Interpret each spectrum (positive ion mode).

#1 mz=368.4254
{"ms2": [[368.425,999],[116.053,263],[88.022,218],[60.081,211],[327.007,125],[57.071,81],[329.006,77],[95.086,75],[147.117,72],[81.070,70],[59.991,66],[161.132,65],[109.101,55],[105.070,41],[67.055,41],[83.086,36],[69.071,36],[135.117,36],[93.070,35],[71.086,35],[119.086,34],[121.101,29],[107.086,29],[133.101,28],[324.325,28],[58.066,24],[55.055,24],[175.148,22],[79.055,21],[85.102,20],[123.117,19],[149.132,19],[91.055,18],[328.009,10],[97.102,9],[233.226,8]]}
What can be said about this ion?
Likely formula C25H54N ([M]+, ion C25H54N+). Elutes at 4.5 min.

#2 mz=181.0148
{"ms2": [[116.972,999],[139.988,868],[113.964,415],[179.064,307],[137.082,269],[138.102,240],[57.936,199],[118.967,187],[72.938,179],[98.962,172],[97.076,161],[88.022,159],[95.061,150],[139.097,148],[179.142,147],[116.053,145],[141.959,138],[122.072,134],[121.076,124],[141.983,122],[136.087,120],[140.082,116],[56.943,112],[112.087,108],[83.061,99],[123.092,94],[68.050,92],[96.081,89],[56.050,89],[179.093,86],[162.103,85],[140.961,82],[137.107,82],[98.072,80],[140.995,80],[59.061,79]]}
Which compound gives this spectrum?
Unknown. Elutes at 4.5 min.

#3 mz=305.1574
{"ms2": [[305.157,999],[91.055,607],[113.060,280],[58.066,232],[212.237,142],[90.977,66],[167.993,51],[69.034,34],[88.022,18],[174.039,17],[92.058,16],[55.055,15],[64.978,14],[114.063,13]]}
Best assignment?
Low-mass fragments fit 113.060 C6H9O2+, 91.055 C7H7+, 69.034 C4H5O+. Elutes at 4.5 min.

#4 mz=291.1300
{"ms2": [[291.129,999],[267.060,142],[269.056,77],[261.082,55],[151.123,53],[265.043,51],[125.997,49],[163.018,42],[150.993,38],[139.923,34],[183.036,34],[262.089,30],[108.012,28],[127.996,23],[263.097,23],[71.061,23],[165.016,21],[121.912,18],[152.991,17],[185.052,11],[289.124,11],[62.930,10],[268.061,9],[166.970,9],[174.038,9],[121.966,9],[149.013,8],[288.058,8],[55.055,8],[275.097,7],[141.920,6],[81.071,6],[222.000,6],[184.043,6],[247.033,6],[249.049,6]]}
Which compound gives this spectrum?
Ion formula C20H20P+; adduct and structure open. Elutes at 4.5 min.

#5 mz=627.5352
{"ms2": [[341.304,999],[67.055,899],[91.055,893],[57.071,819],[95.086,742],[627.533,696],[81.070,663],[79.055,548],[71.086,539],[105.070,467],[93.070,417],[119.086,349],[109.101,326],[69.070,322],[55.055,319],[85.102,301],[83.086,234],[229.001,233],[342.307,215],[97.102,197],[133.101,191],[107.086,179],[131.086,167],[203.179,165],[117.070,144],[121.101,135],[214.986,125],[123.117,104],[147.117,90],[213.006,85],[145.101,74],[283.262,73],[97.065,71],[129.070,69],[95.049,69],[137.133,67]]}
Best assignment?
Tentative composition C41H71O4+. Confidence 0.51. Elutes at 4.5 min.
Annotated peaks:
  627.533 precursor
  203.179 C15H23+
  147.117 C11H15+
  145.101 C11H13+
  137.133 C10H17+
  133.101 C10H13+
  131.086 C10H11+
  129.070 C10H9+
  123.117 C9H15+
  121.101 C9H13+
  119.086 C9H11+
  117.070 C9H9+
  109.101 C8H13+
  107.086 C8H11+
  105.070 C8H9+
  97.102 C7H13+
  97.065 C6H9O+
  95.086 C7H11+
  95.049 C6H7O+
  93.070 C7H9+
  91.055 C7H7+
  85.102 C6H13+
  83.086 C6H11+
  81.070 C6H9+
  79.055 C6H7+
  71.086 C5H11+
  69.070 C5H9+
  67.055 C5H7+
  57.071 C4H9+
  55.055 C4H7+

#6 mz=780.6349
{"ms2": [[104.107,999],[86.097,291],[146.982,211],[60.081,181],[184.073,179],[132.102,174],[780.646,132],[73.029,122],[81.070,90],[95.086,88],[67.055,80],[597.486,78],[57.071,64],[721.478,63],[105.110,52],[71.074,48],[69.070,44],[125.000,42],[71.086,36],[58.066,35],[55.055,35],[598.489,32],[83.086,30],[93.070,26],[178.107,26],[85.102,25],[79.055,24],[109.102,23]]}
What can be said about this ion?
Likely formula C46H86NO8 ([M]+, ion C46H86NO8+). Class: Glycerolipids. A better scan would help confirm this. Confidence 0.81. Elutes at 4.5 min.
Annotated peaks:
  184.073 C9H12O4+•
  132.102 C6H14NO2+
  104.107 C5H14NO+
  95.086 C7H11+
  86.097 C5H12N+
  81.070 C6H9+
  73.029 C3H5O2+
  69.070 C5H9+
  67.055 C5H7+
  60.081 C3H10N+
  57.071 C4H9+

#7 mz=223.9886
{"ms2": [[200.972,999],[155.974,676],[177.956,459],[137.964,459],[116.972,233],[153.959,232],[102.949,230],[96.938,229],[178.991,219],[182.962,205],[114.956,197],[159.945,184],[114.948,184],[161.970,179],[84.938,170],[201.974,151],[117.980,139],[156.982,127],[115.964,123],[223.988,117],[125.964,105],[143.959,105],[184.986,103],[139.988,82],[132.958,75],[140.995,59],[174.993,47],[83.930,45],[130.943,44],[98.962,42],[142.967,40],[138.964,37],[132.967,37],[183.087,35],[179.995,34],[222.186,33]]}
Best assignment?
Reads as inorganic or metal-containing ion. Confidence 0.80. Elutes at 4.5 min.

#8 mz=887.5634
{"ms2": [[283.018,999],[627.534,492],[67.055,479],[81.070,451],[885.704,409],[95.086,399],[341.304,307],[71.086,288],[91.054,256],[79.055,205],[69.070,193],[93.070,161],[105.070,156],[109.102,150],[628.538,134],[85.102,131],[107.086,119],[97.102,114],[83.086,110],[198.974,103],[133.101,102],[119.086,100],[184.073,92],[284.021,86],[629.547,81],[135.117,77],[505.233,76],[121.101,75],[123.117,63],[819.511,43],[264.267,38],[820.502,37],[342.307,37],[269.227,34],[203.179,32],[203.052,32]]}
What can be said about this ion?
Likely formula C45H85O13P ([M+Na]+, ion C45H85NaO13P+). Confidence 0.75. Elutes at 4.5 min.
Annotated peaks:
  629.547 C39H74NaO4+
  283.018 C6H13NaO9P+
  135.117 C10H15+
  133.101 C10H13+
  123.117 C9H15+
  121.101 C9H13+
  119.086 C9H11+
  109.102 C8H13+
  107.086 C8H11+
  105.070 C8H9+
  97.102 C7H13+
  95.086 C7H11+
  93.070 C7H9+
  91.054 C7H7+
  85.102 C6H13+
  83.086 C6H11+
  81.070 C6H9+
  79.055 C6H7+
  71.086 C5H11+
  69.070 C5H9+
  67.055 C5H7+

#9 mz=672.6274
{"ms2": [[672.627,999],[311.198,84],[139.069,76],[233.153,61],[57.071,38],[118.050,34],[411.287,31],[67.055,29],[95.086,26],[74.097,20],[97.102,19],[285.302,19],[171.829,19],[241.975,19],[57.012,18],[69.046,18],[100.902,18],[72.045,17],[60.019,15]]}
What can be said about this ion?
Tentative composition C42H83NNaO3+. A better scan would help confirm this. Elutes at 4.5 min.

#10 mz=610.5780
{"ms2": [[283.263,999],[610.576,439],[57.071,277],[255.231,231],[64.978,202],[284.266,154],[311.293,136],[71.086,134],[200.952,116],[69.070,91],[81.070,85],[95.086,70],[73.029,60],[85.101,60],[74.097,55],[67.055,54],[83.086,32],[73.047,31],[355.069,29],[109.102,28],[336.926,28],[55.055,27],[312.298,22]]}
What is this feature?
Ion formula C38H76NO4+; adduct and structure open. Confidence 1.00. Elutes at 4.6 min.
Possible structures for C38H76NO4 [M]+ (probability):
  bis(2-hexadecanoyloxyethyl)-dimethylazanium, CCCCCCCCCCCCCCCC(=O)OCC[N+](C)(C)CCOC(=O)CCCCCCCCCCCCCCC: 0.30
  not listed: 0.70
Annotated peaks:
  610.576 precursor
  283.263 C18H35O2+
  255.231 C16H31O2+
  95.086 C7H11+
  85.101 C6H13+
  81.070 C6H9+
  73.029 C3H5O2+
  71.086 C5H11+
  69.070 C5H9+
  67.055 C5H7+
  57.071 C4H9+

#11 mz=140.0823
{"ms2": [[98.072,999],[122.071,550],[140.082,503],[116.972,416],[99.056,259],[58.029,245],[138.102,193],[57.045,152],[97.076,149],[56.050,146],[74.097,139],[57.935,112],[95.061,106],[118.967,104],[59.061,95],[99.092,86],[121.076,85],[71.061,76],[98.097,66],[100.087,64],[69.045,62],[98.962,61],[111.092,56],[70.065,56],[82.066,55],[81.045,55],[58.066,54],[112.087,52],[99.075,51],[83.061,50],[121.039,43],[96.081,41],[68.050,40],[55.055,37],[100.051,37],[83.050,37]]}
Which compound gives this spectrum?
Likely formula C6H9N3O ([M+H]+, ion C6H10N3O+). Confidence 0.86. Elutes at 4.6 min.
Annotated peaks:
  140.082 precursor
  122.071 C6H8N3+ (H2O lost)
  112.087 C5H10N3+ (CO lost)
  99.056 C4H7N2O+ (C2H3N lost)
  98.072 C4H8N3+ (C2H2O lost)
  97.076 C5H9N2+ (HNCO lost)
  95.061 C5H7N2+ (CH3NO lost)
  83.061 C4H7N2+ (C2H3NO lost)
  82.066 C5H8N+ (CH2N2O lost)
  81.045 C4H5N2+ (C2H5NO lost)
  71.061 C3H7N2+ (C3H3NO lost)
  70.065 C4H8N+ (C2H2N2O lost)
  69.045 C3H5N2+ (C3H5NO lost)
  68.050 C4H6N+ (C2H4N2O lost)
  59.061 C2H7N2+ (C4H3NO lost)
  58.066 C3H8N+ (C3H2N2O lost)
  58.029 C2H4NO+ (C4H6N2 lost)
  57.045 C2H5N2+ (C4H5NO lost)
  56.050 C3H6N+ (C3H4N2O lost)

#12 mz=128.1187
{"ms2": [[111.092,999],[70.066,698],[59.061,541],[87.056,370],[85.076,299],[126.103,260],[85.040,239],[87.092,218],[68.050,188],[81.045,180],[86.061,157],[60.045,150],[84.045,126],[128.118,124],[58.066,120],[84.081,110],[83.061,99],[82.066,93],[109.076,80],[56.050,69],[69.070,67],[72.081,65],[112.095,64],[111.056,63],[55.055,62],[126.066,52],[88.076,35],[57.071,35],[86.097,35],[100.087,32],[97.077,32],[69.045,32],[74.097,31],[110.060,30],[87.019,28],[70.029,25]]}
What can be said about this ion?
Likely formula C6H13N3 ([M+H]+, ion C6H14N3+). Confidence 0.77. Elutes at 4.6 min.
Annotated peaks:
  128.118 precursor
  111.092 C6H11N2+ (NH3 lost)
  87.092 C4H11N2+ (C2H3N lost)
  85.076 C4H9N2+ (C2H5N lost)
  84.081 C5H10N+ (CH4N2 lost)
  83.061 C4H7N2+ (C2H7N lost)
  82.066 C5H8N+ (CH6N2 lost)
  72.081 C4H10N+ (C2H4N2 lost)
  70.066 C4H8N+ (C2H6N2 lost)
  69.070 C5H9+ (CH5N3 lost)
  68.050 C4H6N+ (C2H8N2 lost)
  59.061 C2H7N2+ (C4H7N lost)
  58.066 C3H8N+ (C3H6N2 lost)
  56.050 C3H6N+ (C3H8N2 lost)
  55.055 C4H7+ (C2H7N3 lost)

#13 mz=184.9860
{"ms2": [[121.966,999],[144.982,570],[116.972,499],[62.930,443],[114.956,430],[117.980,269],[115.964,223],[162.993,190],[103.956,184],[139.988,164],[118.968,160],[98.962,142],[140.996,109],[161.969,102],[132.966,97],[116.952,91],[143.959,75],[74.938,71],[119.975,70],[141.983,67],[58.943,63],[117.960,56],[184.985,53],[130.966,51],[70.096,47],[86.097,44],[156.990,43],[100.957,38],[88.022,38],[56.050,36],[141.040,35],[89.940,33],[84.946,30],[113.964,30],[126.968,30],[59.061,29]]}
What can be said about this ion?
Reads as inorganic or metal-containing ion. Confidence 0.80. Elutes at 4.6 min.

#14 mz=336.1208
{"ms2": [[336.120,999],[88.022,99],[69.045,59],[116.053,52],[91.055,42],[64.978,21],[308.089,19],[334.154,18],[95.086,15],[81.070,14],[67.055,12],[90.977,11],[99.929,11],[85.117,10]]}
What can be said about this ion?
Precursor loses C2H4 to 308.089. Low-mass fragments fit 95.086 C7H11+, 91.055 C7H7+, 81.070 C6H9+, 69.045 C3H5N2+, 67.055 C5H7+. Ranked ion formulas (unconfirmed): C16H22N3OS2+ (score 0.27, explains 72%). Elutes at 4.6 min.

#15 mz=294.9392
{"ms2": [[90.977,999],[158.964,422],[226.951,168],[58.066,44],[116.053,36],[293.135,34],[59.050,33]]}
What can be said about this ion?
Reads as inorganic or metal-containing ion. Confidence 0.80. Elutes at 4.6 min.

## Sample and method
Mass spectrometer: Q Exactive Plus
Sample: method: C8 reverse phase, positive mode ddMS2, Q Exactive Plus; run type: standard
Study: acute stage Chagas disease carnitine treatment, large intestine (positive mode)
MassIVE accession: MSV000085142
